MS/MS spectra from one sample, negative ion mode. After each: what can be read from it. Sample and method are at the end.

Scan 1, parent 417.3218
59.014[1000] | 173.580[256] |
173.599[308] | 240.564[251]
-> The ion is C23H45O6-. This scan alone may not settle the call. Confidence 0.96. The spectrum may be mixed. It comes off at 1258 s. Collision energy 30.
Peaks: 59.014: C2H3O2-

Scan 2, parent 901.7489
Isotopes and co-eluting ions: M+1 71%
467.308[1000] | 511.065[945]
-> Ion formula probably C56H101O8-. This scan alone may not settle the call. Some main peaks are unassigned, so the spectrum may be mixed. It comes off at 1258 s. Collision energy 30.

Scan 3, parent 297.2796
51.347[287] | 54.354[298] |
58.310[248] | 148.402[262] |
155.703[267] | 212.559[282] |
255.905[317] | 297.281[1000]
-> The ion is C19H37O2-. This scan alone may not settle the call. The spectrum may be mixed. It comes off at 1258 s. Collision energy 30.

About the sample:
MS platform: Thermo Orbitrap ID-X Tribrid
Preparation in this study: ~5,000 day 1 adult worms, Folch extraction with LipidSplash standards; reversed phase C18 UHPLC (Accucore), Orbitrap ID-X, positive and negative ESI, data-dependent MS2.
Method: negative mode lipidomics, C18
Run type: pooled QC
This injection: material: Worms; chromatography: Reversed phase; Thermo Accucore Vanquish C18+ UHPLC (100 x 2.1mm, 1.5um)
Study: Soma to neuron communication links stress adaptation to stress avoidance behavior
